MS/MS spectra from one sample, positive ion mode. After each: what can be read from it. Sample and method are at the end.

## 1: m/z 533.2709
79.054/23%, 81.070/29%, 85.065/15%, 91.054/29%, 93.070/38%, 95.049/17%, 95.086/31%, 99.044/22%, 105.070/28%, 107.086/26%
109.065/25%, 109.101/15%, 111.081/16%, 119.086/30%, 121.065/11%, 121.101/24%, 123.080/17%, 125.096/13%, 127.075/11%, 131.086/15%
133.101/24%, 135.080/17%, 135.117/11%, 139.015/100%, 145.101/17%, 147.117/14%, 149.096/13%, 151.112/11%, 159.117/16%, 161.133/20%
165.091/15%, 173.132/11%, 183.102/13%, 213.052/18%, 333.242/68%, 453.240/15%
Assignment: By mass alone: 173.132 C13H17+, 165.091 C10H13O2+, 161.133 C12H17+, 159.117 C12H15+, 151.112 C10H15O+, 147.117 C11H15+, 145.101 C11H13+, 135.117 C10H15+, 131.086 C10H11+, 127.075 C7H11O2+, 121.065 C8H9O+, 119.086 C9H11+, 111.081 C7H11O+, 109.101 C8H13+, 109.065 C7H9O+, 107.086 C8H11+, 105.070 C8H9+, 99.044 C5H7O2+, 95.086 C7H11+, 95.049 C6H7O+, 93.070 C7H9+, 91.054 C7H7+, 85.065 C5H9O+, 81.070 C6H9+, 79.054 C6H7+. Commonly read as 91.054 (benzyl or tropylium), though other structures fit. Retention 9.5 min.

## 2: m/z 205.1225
91.054/6% C7H7+, 93.070/3% C7H9+, 95.085/4% C7H11+, 105.070/8% C8H9+, 107.086/6% C8H11+ loss of C5H6O2, 109.065/5% C7H9O+ loss of C6H8O, 113.964/3%, 117.070/4% C9H9+ loss of C4H8O2, 119.086/6% C9H11+ loss of C4H6O2, 121.065/3% C8H9O+ loss of C5H8O
121.101/5%, 123.080/4%, 129.070/4% C10H9+ loss of C3H8O2, 131.086/21% C10H11+ loss of C3H6O2, 133.101/5%, 135.080/12%, 135.117/4% C10H15+ loss of C3H2O2, 145.065/3% C10H9O+ loss of C3H8O, 145.101/17% C11H13+ loss of C2H4O2, 147.080/6% C10H11O+ loss of C3H6O
147.117/5% C11H15+ loss of C2H2O2, 149.023/46%, 149.059/3% C9H9O2+ loss of C4H8, 149.096/5%, 159.080/3% C11H11O+ loss of C2H6O, 159.117/14% C12H15+ loss of CH2O2, 161.096/10% C11H13O+ loss of C2H4O, 163.075/4% C10H11O2+ loss of C3H6, 163.112/20% C11H15O+ loss of C2H2O, 172.088/7% C12H12O+•
173.096/3% C12H13O+ loss of CH4O, 175.112/8% C12H15O+ loss of CH2O, 177.091/3% C11H13O2+ loss of C2H4, 177.127/4% C12H17O+ loss of CO, 187.112/30% C13H15O+ loss of H2O, 205.122/100% precursor
Assignment: The ion is C13H17O2+. Confidence 0.99. Retention 9.6 min.

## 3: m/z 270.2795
81.070/4% C6H9+, 83.086/2% C6H11+, 85.065/3% C5H9O+, 85.101/2% C6H13+, 88.076/17% C4H10NO+, 93.070/1% C7H9+, 95.086/4% C7H11+, 96.089/1%, 97.065/1% C6H9O+, 97.101/1% C7H13+
107.086/3% C8H11+, 109.101/2% C8H13+, 111.044/1%, 111.080/1% C7H11O+, 113.060/1%, 119.086/2%, 121.101/2%, 122.105/1%, 123.081/2%, 123.117/1% C9H15+
124.084/1%, 125.096/4%, 133.101/2%, 135.117/1% C10H15+, 147.117/1%, 163.148/1%, 174.136/1%, 192.147/1%, 207.174/1%, 210.157/2%
235.169/4%, 238.181/2%, 252.111/2%, 252.204/2%, 253.180/3%, 270.279/100% precursor
Assignment: Ion formula probably C17H36NO+. Confidence 0.84. Retention 9.6 min.

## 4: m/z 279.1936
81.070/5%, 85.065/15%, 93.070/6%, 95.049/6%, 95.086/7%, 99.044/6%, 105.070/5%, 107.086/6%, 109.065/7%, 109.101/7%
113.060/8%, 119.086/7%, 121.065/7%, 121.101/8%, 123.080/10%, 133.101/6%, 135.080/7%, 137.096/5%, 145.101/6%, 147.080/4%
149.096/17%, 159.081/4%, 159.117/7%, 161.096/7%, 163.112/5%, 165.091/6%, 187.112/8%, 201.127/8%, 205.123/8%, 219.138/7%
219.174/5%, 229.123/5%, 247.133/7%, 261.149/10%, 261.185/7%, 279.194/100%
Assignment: By mass alone: 159.117 C12H15+, 145.101 C11H13+, 137.096 C9H13O+, 121.065 C8H9O+, 119.086 C9H11+, 113.060 C6H9O2+, 109.101 C8H13+, 109.065 C7H9O+, 107.086 C8H11+, 105.070 C8H9+, 99.044 C5H7O2+, 95.086 C7H11+, 95.049 C6H7O+, 93.070 C7H9+, 85.065 C5H9O+, 81.070 C6H9+. Retention 9.7 min.

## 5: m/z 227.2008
79.054/22% C6H7+, 81.070/30% C6H9+, 83.049/4% C5H7O+, 83.086/28% C6H11+, 85.065/18% C5H9O+, 91.054/5% C7H7+, 93.070/46% C7H9+, 95.085/96% C7H11+, 97.065/18% C6H9O+, 97.101/11% C7H13+
99.080/11% C6H11O+, 107.085/54% C8H11+, 109.101/96% C8H13+, 111.080/9% C7H11O+, 111.117/8% C8H15+, 121.101/66%, 123.117/43% C9H15+, 125.096/6%, 127.112/8% C8H15O+, 133.101/10%
135.117/100%, 139.075/8%, 139.112/7% C9H15O+ loss of C5H12O, 149.132/98% C11H17+ loss of C3H10O2, 151.112/17%, 151.148/83% C11H19+ loss of C3H8O2, 153.091/5%, 153.127/54% C10H17O+ loss of C4H10O, 159.117/5%, 167.143/6% C11H19O+ loss of C3H8O
177.127/19%, 186.185/12%, 191.179/63% C14H23+ loss of 2 H2O, 195.138/6%, 209.153/9%, 227.200/9% precursor
Assignment: C14H27O2+; most likely C14H26O2 as [M+H]+. No structure assigned. Confidence 0.96. Retention 9.7 min.

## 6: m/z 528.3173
79.054/27% C6H7+, 81.070/32% C6H9+, 91.054/36% C7H7+, 93.070/44% C7H9+, 95.086/37% C7H11+, 105.070/46% C8H9+, 107.086/31% C8H11+, 109.101/23% C8H13+, 117.070/30% C9H9+, 119.086/53% C9H11+
121.101/39%, 129.070/20% C10H9+, 131.086/54% C10H11+, 133.101/53%, 135.080/22%, 135.117/24% C10H15+, 145.101/59% C11H13+, 147.117/33% C11H15+, 149.096/20%, 155.085/15% C12H11+
157.101/26% C12H13+, 159.117/51% C12H15+, 161.133/31% C12H17+, 169.101/32% C13H13+, 171.117/26% C13H15+, 173.133/57% C13H17+, 175.148/29% C13H19+, 183.117/30% C14H15+, 187.112/20% C13H15O+, 187.148/25% C14H19+
197.132/26% C15H17+, 213.164/32% C16H21+, 215.180/100% C16H23+, 229.195/46% C17H25+, 239.180/58% C18H23+, 257.190/54% C18H25O+
Assignment: Ion formula probably C27H46NO9+. Confidence 0.60. Retention 9.8 min.

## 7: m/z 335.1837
81.070/9% C6H9+, 85.065/13% C5H9O+, 93.070/16% C7H9+, 95.086/14% C7H11+, 99.044/12% C5H7O2+, 105.070/10% C8H9+, 107.086/16% C8H11+, 109.065/16% C7H9O+, 109.101/8% C8H13+, 111.081/8% C7H11O+
119.086/14% C9H11+, 121.065/11% C8H9O+, 121.101/12%, 123.080/19%, 125.060/10% C7H9O2+, 125.096/13%, 131.085/9% C10H11+, 133.101/12%, 135.080/14%, 145.101/11% C11H13+
147.117/11% C11H15+, 149.096/14%, 151.112/13% C10H15O+, 159.117/10% C12H15+, 161.096/9% C11H13O+, 165.091/9% C10H13O2+, 167.107/11% C10H15O2+, 173.096/8% C12H13O+, 173.133/9% C13H17+, 175.112/9% C12H15O+
187.112/13%, 189.127/9% C13H17O+, 247.204/10% C15H28NaO+ loss of C2O4, 299.201/10%, 317.210/24%, 335.183/100% precursor
Assignment: C17H28NaO5+; most likely C17H28O5 as [M+Na]+. No structure assigned. Confidence 0.78. Retention 9.8 min.

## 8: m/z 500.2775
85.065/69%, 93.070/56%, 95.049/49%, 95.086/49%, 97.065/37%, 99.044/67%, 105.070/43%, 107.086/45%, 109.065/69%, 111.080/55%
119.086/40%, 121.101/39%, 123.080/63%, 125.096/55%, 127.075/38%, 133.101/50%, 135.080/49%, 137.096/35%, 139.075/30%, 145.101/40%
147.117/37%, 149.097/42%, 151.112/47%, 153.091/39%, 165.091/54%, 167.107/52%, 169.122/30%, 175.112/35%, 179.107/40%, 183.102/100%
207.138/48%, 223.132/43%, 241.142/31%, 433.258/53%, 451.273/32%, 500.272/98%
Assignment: Tentative formulas, best first: C25H43NO7P+ (score 0.59, explains 96%). Top candidate: [M+H]+ of C25H42NO7P. Assuming C25H43NO7P+: assigned ions: 223.132 C13H19O3+, 207.138 C13H19O2+, 183.102 C10H15O3+, 179.107 C11H15O2+, 175.112 C12H15O+, 169.122 C10H17O2+, 167.107 C10H15O2+, 165.091 C10H13O2+, 153.091 C9H13O2+, 151.112 C10H15O+, 147.117 C11H15+, 145.101 C11H13+, 139.075 C8H11O2+, 137.096 C9H13O+, 127.075 C7H11O2+, 119.086 C9H11+, 111.080 C7H11O+, 109.065 C7H9O+, 107.086 C8H11+, 105.070 C8H9+, 99.044 C5H7O2+, 97.065 C6H9O+, 95.086 C7H11+, 95.049 C6H7O+, 93.070 C7H9+, 85.065 C5H9O+. Retention 9.8 min.

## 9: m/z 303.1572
81.070/14% C6H9+, 83.086/7% C6H11+, 85.065/7% C5H9O+, 85.101/6% C6H13+, 93.070/7% C7H9+, 95.086/19% C7H11+, 97.065/5% C6H9O+, 97.101/7% C7H13+, 103.075/6% C5H11O2+, 105.070/5% C8H9+
107.086/9% C8H11+, 109.065/6% C7H9O+, 109.101/25% C8H13+, 111.081/5% C7H11O+, 119.086/9% C9H11+, 121.101/8%, 123.081/5%, 123.117/6% C9H15+, 127.112/6% C8H15O+, 133.101/7%
135.080/4%, 135.117/5% C10H15+, 147.117/5% C11H15+, 163.148/7% C12H19+, 173.133/5% C13H17+, 175.076/5% C11H11O2+, 217.195/8%, 221.154/5% C14H21O2+ loss of C2H3NaO2, 226.152/6%, 235.206/6%
254.147/9%, 268.162/6%, 271.191/9%, 285.207/12%, 285.243/7%, 303.157/100% precursor
Assignment: Ion formula probably C16H24NaO4+. Confidence 0.78. Retention 10.0 min.

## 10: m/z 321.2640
81.070/62% C6H9+, 83.049/47% C5H7O+, 85.065/56% C5H9O+, 89.060/69%, 93.070/79% C7H9+, 95.049/47% C6H7O+, 95.086/99% C7H11+, 105.070/57% C8H9+, 107.049/47% C7H7O+, 107.086/91% C8H11+
109.065/100% C7H9O+, 109.101/96% C8H13+, 111.080/74% C7H11O+, 119.086/76% C9H11+, 121.101/88%, 123.080/95%, 125.096/52%, 133.101/70%, 135.080/91%, 135.117/52% C10H15+
139.075/47% C8H11O2+, 145.101/64% C11H13+, 147.117/62% C11H15+, 149.096/60%, 159.117/57% C12H15+, 163.112/50% C11H15O+, 165.090/74%, 175.112/64%, 187.112/56%, 193.122/49%
219.138/74%, 243.175/51%, 285.185/51%, 289.180/79%, 303.195/85%, 303.232/51%
Assignment: Ion formula probably C17H37O5+. Another ion of the same compound would help confirm this. Confidence 0.73. Retention 10.0 min.

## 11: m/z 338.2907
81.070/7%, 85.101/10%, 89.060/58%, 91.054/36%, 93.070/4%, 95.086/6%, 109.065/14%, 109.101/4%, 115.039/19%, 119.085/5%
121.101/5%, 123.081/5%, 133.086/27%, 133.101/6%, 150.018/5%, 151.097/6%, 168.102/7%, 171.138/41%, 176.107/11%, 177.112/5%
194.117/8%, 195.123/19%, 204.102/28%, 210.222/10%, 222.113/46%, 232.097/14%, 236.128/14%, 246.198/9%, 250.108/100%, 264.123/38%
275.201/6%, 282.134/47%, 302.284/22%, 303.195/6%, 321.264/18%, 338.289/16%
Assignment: The ion is C17H40NO5+. A better scan would help confirm this. Much of the strong signal is not assigned to this ion. Retention 10.0 min.

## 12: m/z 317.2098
81.070/6% C6H9+, 85.065/6% C5H9O+, 93.070/6% C7H9+, 95.049/5% C6H7O+, 95.086/9% C7H11+, 97.065/5% C6H9O+, 105.070/6% C8H9+, 107.086/7% C8H11+, 109.065/9% C7H9O+, 109.101/6% C8H13+
115.039/9% C5H7O3+, 119.086/7% C9H11+, 121.065/5% C8H9O+, 121.101/5%, 123.080/7%, 131.085/6% C10H11+, 133.101/6%, 135.080/6%, 135.117/5% C10H15+, 143.086/4% C11H11+
145.101/6% C11H13+, 147.117/5% C11H15+, 149.096/5%, 157.101/4% C12H13+, 159.117/5% C12H15+, 171.117/5% C13H15+, 173.097/5% C12H13O+, 187.112/12%, 188.115/11%, 189.115/9%
197.133/4% C15H17+, 257.154/5%, 268.199/6%, 271.206/14%, 299.200/13%, 317.209/100% precursor
Assignment: C18H30NaO3+; most likely C18H30O3 as [M+Na]+. No structure assigned. Another ion of the same compound would help confirm this. Confidence 0.78. Retention 10.2 min.

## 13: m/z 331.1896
81.070/19% C6H9+, 83.086/16% C6H11+, 85.065/24% C5H9O+, 93.070/17% C7H9+, 95.086/25% C7H11+, 97.101/19% C7H13+, 99.044/13% C5H7O2+, 107.086/25% C8H11+, 109.065/33% C7H9O+, 109.101/18% C8H13+
111.044/29% C6H7O2+, 111.080/15% C7H11O+, 113.060/13% C6H9O2+, 115.075/15% C6H11O2+, 119.086/13% C9H11+, 121.065/23% C8H9O+, 121.101/17%, 123.080/18%, 125.096/21%, 129.055/15% C6H9O3+
129.091/12% C7H13O2+, 133.101/12%, 135.080/21%, 143.070/15% C7H11O3+, 145.101/11% C11H13+, 147.080/17% C10H11O+, 149.060/35% C9H9O2+, 149.096/25%, 161.096/19% C11H13O+, 165.091/13% C10H13O2+
167.107/37% C10H15O2+, 173.096/12% C12H13O+, 187.112/18% C13H15O+, 203.107/22% C13H15O2+, 313.181/32% C20H25O3+ loss of H2O, 331.189/100% precursor
Assignment: The ion is C20H27O4+. A better scan would help confirm this. Confidence 0.95. Retention 10.2 min.

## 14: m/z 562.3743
81.070/4%, 85.065/6% C5H9O+, 86.096/5% C5H12N+, 93.070/6% C7H9+, 95.049/5% C6H7O+, 95.085/8% C7H11+, 97.065/4% C6H9O+, 99.044/8% C5H7O2+, 104.107/100% C5H14NO+, 105.070/4% C8H9+
107.085/5% C8H11+, 109.065/9% C7H9O+, 111.080/8% C7H11O+, 119.086/5% C9H11+, 121.065/4% C8H9O+, 121.101/4%, 123.081/8%, 125.096/6%, 127.075/4% C7H11O2+, 132.102/21% C6H14NO2+
133.101/5%, 135.080/7%, 145.101/5% C11H13+, 147.080/4%, 149.096/6%, 151.112/4%, 153.091/4%, 159.117/4% C12H15+, 161.096/5% C11H13O+, 165.091/7% C10H13O2+
167.107/4% C10H15O2+, 175.112/4%, 183.102/7% C10H15O3+, 189.127/4%, 205.122/4%, 562.377/74% precursor
Assignment: Ion formula probably C32H52NO7+. A better scan would help confirm this. Confidence 0.79. Retention 10.2 min.

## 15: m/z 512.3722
81.070/4% C6H9+, 85.065/7% C5H9O+, 86.097/10% C5H12N+, 93.070/7% C7H9+, 95.049/4% C6H7O+, 95.086/7% C7H11+, 97.065/4% C6H9O+, 99.044/7% C5H7O2+, 104.107/100% C5H14NO+, 107.086/5% C8H11+
109.065/8% C7H9O+, 109.101/4% C8H13+, 111.081/8% C7H11O+, 119.086/9% C9H11+, 121.101/6%, 123.080/7%, 125.000/6% C2H6O4P+, 125.096/7%, 127.075/5% C7H11O2+, 131.086/4% C10H11+
133.101/7%, 135.081/6%, 137.096/4% C9H13O+, 149.096/6%, 151.112/5% C10H15O+, 153.091/4% C9H13O2+, 163.112/4% C11H15O+, 165.091/7% C10H13O2+, 167.107/7% C10H15O2+, 179.106/4% C11H15O2+
182.058/7% C5H13NO4P+, 183.102/7% C10H15O3+, 184.073/16% C5H15NO4P+, 191.107/4% C12H15O2+, 431.245/4%, 512.372/26% precursor
Assignment: C25H55NO7P+; most likely C25H54NO7P as [M+H]+. No structure assigned. Class: Glycerophospholipids. Confidence 0.87. Retention 10.2 min.
Structure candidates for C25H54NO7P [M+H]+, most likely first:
1-O-(2-methoxyhexadecyl)-glycerol-3-phosphocholine, CCCCCCCCCCCCCCC(COCC(O)COP(=O)([O-])OCC[N+](C)(C)C)OC: 23%
other: 77%

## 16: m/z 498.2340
79.054/4%, 81.070/31% C6H9+, 85.065/2%, 93.070/4%, 95.049/6% C6H7O+, 95.086/84% C7H11+, 99.044/3%, 99.080/3%, 101.023/15% C4H5O3+, 105.070/3%
109.065/3%, 111.080/2%, 123.080/100%, 125.096/2%, 135.080/2%, 141.091/29% C8H13O2+, 149.096/2%, 183.102/2%, 184.074/4%, 223.097/2%
241.107/19% C12H17O5+
Assignment: Ion formula probably C24H36NO10+. Confidence 0.61. Retention 10.2 min.

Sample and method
Source given for the study: environmental samples
Acquired on: Q Exactive
Study design: Non-targeted metabolomics of dissolved organic matter extracted from seawater of a Patagonian fjord. Samples were taken at several stations and depths.
Preparation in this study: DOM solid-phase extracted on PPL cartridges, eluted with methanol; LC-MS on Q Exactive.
Extract: PPL solid-phase extraction, methanol
Material: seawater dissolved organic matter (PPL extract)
Setting: water depth 10 m
Study: DOM - Patagonia Fjord
MassIVE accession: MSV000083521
